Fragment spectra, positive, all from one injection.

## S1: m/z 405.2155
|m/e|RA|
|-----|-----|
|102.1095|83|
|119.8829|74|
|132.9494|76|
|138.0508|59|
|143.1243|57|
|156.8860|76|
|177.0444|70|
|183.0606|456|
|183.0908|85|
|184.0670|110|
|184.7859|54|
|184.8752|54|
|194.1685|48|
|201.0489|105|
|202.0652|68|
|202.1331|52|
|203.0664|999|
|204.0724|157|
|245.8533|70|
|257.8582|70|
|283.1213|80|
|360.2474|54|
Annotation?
[M+H]+ of C26H26F2N2; best candidate, uncertain: flunarizine, Fc1ccc(C(c2ccc(F)cc2)N2CCN(CC=Cc3ccccc3)CC2)cc1. Class: Benzene and substituted derivatives. RT 288 s.
Peak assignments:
  143.1243 C9H16F+
  183.0606 C13H8F+
  183.0908 C12H11N2+
  201.0489 C13H7F2+
  202.0652 C15H8N+
  203.0664 C13H9F2+
  283.1213 C20H15N2+
Chance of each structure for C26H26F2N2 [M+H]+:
  flunarizine, Fc1ccc(C(c2ccc(F)cc2)N2CCN(CC=Cc3ccccc3)CC2)cc1: 58%
  none of these: 42%

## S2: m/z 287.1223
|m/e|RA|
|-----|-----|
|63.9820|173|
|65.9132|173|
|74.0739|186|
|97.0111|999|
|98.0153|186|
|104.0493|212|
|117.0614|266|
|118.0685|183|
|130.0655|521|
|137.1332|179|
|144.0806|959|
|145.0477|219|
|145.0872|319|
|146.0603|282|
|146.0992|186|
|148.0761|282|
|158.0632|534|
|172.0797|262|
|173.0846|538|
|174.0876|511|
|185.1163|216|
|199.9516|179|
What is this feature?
[M+H]+ of C16H18N2OS, probably 1-[5-(thiophen-2-ylmethoxy)-1H-indol-3-yl]propan-2-amine, CC(N)Cc1c[nH]c2ccc(OCc3cccs3)cc12. Class: Indoles and derivatives. RT 218 s.
Peak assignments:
  97.0111 C5H5S+ (piece *Cc1cccs1)
  104.0493 C7H6N+
  118.0685 C5H12NS+
  130.0655 C9H8N+ indolylmethyl (quinolinium)
  144.0806 C10H10N+
  146.0603 C9H8NO+
  148.0761 C9H10NO+
  158.0632 C7H12NOS+
  172.0797 C8H14NOS+
Chance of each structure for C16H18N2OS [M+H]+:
  1-[5-(thiophen-2-ylmethoxy)-1H-indol-3-yl]propan-2-amine, CC(N)Cc1c[nH]c2ccc(OCc3cccs3)cc12: 83%
  none of these: 17%

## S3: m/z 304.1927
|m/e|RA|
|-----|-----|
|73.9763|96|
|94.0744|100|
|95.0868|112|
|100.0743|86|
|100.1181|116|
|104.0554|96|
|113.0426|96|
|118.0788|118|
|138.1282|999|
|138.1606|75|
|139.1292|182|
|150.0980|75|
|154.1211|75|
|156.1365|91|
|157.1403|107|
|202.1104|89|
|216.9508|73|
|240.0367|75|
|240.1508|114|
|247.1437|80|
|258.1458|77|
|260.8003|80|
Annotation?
Tentative composition C18H26NO3+. RT 184 s.
Peak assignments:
  95.0868 C7H11+
  100.0743 C5H10NO+
  138.1282 C9H16N+
  154.1211 C9H16NO+
  156.1365 C9H18NO+
  258.1458 C16H20NO2+

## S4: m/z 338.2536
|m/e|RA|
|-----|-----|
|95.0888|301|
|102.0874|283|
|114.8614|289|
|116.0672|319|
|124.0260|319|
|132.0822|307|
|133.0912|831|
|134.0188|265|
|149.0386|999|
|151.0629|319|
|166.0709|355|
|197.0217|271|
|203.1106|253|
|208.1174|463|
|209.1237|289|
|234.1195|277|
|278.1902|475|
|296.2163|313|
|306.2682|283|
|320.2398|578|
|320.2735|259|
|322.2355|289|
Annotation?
Ion formula C20H36NOS+; adduct and structure open. RT 299 s.

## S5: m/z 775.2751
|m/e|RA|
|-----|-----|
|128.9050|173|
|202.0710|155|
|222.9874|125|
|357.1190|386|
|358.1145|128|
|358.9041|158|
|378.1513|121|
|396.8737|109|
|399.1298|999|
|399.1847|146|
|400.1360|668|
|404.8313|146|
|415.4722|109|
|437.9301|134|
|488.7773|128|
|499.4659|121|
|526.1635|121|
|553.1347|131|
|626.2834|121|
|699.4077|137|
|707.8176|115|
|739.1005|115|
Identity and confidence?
[2M+Na]+ of C22H20N2O4; best candidate, uncertain: CCc1cc2c(=O)c(-c3nc4ccccc4n3C)c(C)oc2cc1OC(C)=O. This ion alone may not settle the call. RT 246 s.
Peak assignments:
  202.0710 C8H12NO5+

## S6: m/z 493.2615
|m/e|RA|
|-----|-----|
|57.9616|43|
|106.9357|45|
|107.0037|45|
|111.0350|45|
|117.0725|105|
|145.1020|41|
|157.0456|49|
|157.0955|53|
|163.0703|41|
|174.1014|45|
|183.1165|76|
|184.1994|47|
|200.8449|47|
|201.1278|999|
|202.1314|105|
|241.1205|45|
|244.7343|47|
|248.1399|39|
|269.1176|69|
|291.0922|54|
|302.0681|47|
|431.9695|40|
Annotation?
Tentative composition C30H37O6+. This ion alone may not settle the call. RT 268 s.
Peak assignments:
  145.1020 C11H13+
  183.1165 C14H15+
  201.1278 C14H17O+
  241.1205 C16H17O2+
  269.1176 C17H17O3+

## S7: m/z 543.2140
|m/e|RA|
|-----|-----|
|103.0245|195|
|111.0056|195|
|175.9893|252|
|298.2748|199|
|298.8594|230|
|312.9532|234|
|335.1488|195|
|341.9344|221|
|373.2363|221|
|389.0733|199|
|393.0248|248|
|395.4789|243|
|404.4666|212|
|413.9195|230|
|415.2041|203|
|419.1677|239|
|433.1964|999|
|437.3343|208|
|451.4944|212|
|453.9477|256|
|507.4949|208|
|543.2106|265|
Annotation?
Tentative composition C28H37ClNaO7+. This scan alone may not settle the call. Some main peaks are unassigned, so the spectrum may be mixed. RT 333 s.

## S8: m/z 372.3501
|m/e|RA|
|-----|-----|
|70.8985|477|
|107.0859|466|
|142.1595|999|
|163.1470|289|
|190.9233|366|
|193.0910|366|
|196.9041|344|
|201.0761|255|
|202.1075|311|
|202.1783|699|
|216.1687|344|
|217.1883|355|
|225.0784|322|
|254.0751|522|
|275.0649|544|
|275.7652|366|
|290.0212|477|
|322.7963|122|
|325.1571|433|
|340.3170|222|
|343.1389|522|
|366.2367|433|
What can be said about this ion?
Tentative composition C22H46NO3+. This scan alone may not settle the call. Some main peaks are unassigned, so the spectrum may be mixed. RT 357 s.

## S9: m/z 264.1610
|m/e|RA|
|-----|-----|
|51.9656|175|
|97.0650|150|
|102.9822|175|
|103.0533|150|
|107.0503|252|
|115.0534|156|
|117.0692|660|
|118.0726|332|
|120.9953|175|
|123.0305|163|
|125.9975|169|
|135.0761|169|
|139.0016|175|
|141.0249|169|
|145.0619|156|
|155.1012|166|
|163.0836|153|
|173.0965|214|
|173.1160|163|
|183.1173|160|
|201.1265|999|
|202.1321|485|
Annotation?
[M+NH4]+ of C15H18O3; best candidate, uncertain: Loxoprofen, CC(C(=O)O)c1ccc(CC2CCCC2=O)cc1. Some main peaks are unassigned, so the spectrum may be mixed. RT 267 s.

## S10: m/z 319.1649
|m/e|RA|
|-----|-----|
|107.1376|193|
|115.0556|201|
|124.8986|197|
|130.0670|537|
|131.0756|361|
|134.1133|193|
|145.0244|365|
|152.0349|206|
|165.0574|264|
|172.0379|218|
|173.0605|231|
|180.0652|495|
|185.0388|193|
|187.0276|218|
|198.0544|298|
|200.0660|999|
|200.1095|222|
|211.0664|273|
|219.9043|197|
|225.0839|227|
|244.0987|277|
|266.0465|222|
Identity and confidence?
[M+H]+ of C15H21F3N2O2; best candidate, uncertain: Fluvoxamine, COCCCCC(=NOCCN)c1ccc(C(F)(F)F)cc1. Class: Benzene and substituted derivatives. RT 251 s.
Peak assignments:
  130.0670 C6H9FNO+
  145.0244 C7H4F3+
  173.0605 C11H9O2+
  185.0388 C9H7F2O2+
  200.0660 C10H9F3N+
  200.1095 C10H15FNO2+
  211.0664 C7H10F3N2O2+
  225.0839 C8H12F3N2O2+
Chance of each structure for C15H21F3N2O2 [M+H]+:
  Fluvoxamine, COCCCCC(=NOCCN)c1ccc(C(F)(F)F)cc1: 58%
  none of these: 42%

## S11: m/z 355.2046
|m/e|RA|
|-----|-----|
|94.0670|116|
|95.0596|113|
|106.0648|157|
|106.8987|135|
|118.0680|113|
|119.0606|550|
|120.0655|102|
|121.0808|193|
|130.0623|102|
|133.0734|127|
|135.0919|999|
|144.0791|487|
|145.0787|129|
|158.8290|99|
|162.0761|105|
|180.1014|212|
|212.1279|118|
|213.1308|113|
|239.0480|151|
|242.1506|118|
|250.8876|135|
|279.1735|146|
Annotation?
Tentative composition C21H27N2O3+. This scan alone may not settle the call. RT 211 s.
Peak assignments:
  95.0596 C5H7N2+
  106.0648 C7H8N+
  119.0606 C7H7N2+
  135.0919 C8H11N2+
  144.0791 C10H10N+
  180.1014 C10H14NO2+
  212.1279 C11H18NO3+
  242.1506 C16H20NO+
  279.1735 C20H23O+

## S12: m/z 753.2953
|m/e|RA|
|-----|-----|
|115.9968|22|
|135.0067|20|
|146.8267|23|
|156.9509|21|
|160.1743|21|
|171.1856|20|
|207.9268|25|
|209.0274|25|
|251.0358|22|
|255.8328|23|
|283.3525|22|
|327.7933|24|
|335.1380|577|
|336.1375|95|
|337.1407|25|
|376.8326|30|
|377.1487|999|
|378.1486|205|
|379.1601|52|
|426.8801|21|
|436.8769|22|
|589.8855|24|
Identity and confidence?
[2M+H]+ of C22H20N2O4; best candidate, uncertain: CCc1cc2c(=O)c(-c3nc4ccccc4n3C)c(C)oc2cc1OC(C)=O. This ion alone may not settle the call. RT 244 s.
Peak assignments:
  378.1486 C26H20NO2+

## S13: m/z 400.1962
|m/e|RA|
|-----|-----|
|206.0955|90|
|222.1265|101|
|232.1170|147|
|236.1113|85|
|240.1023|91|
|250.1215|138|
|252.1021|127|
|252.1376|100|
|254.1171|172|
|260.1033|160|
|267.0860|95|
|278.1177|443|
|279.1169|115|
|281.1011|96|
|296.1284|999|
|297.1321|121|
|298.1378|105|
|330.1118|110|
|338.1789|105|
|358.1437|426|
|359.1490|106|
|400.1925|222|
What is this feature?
[M+H]+ of C23H29NO3S, probably CCCOC(=O)c1c(-c2ccccc2)nc(CC)c(C(=O)SCC)c1CCC. Class: Pyridines and derivatives. RT 430 s.
Peak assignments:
  206.0955 C15H12N+
  222.1265 C16H16N+
  232.1170 C14H18NS+
  236.1113 C13H18NOS+
  250.1215 C17H16NO+
  252.1376 C17H18NO+
  254.1171 C16H16NO2+
  267.0860 C17H15OS+
  279.1169 C19H19S+
  281.1011 C18H17OS+
  330.1118 C18H20NO3S+
  358.1437 C20H24NO3S+
  400.1925 C23H30NO3S+ precursor
Chance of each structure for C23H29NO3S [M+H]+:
  CCCOC(=O)c1c(-c2ccccc2)nc(CC)c(C(=O)SCC)c1CCC: 79%
  none of these: 21%

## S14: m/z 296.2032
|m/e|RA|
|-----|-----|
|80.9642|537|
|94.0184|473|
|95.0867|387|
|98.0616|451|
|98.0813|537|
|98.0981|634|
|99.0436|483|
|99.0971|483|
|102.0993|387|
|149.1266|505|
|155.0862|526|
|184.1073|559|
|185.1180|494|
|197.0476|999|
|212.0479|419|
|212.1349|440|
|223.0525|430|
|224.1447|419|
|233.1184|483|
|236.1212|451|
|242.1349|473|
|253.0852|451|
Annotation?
Tentative composition C20H26NO+. Some main peaks are unassigned, so the spectrum may be mixed. RT 230 s.

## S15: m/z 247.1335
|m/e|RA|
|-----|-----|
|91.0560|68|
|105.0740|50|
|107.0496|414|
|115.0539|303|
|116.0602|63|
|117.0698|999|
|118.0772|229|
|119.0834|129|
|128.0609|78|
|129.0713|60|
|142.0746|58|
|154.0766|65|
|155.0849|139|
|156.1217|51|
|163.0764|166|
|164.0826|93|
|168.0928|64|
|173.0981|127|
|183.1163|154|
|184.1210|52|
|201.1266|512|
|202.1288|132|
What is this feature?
Likely formula C15H18O3 ([M+H]+, ion C15H19O3+). RT 267 s.
Peak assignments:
  107.0496 C7H7O+
  115.0539 C9H7+
  117.0698 C9H9+
  119.0834 C9H11+
  129.0713 C10H9+
  155.0849 C12H11+
  163.0764 C10H11O2+
  183.1163 C14H15+
  201.1266 C14H17O+
Chance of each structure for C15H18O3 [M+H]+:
  Loxoprofen, CC(C(=O)O)c1ccc(CC2CCCC2=O)cc1: 31%
  none of these: 69%

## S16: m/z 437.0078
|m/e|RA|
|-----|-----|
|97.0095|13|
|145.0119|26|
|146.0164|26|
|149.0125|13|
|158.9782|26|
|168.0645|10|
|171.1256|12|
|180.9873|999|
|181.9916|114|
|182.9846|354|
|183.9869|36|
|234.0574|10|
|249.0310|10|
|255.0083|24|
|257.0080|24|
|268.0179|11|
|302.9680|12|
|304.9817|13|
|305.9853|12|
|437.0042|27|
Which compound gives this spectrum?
Likely Sertaconazole, Clc1ccc(C(Cn2ccnc2)OCc2csc3c(Cl)cccc23)c(Cl)c1 or a close isomer (C20H15Cl3N2OS, [M+H]+). RT 298 s.
Peak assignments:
  180.9873 C9H6ClS+
  437.0042 C20H16Cl3N2OS+ precursor
Chance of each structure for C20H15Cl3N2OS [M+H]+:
  Sertaconazole, Clc1ccc(C(Cn2ccnc2)OCc2csc3c(Cl)cccc23)c(Cl)c1: 20%
  none of these: 80%

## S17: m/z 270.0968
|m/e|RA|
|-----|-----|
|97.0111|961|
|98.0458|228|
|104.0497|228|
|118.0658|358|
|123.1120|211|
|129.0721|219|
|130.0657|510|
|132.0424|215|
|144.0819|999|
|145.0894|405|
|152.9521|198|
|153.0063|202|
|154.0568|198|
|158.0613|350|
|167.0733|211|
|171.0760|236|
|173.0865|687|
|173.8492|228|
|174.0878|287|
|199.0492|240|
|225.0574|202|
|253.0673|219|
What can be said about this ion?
Tentative composition C16H16NOS+. This ion alone may not settle the call. RT 230 s.

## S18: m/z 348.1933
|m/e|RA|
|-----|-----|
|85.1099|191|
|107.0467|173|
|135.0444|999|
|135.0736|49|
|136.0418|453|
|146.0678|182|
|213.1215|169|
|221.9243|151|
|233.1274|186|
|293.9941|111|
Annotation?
[M+H]+ of C18H25N3O4, probably molracetam, COc1ccc(C(=O)N2CCN(CC(=O)N3CCOCC3)CC2)cc1. RT 177 s.
Peak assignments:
  135.0444 C8H7O2+ methylenedioxybenzyl or methoxybenzoyl
  213.1215 C10H17N2O3+
  233.1274 C13H17N2O2+ (piece *CN1CCN(C(=O)c2ccc(OC)cc2)CC1)
Chance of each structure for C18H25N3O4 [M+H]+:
  molracetam, COc1ccc(C(=O)N2CCN(CC(=O)N3CCOCC3)CC2)cc1: 84%
  none of these: 16%

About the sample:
MS platform: maXis
Study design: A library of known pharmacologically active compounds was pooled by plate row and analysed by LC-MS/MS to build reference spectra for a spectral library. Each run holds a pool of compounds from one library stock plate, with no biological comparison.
Extract: methanol
Dose: 10 µM
Run type: standard
Title: NIH Pharmacologically Active Library
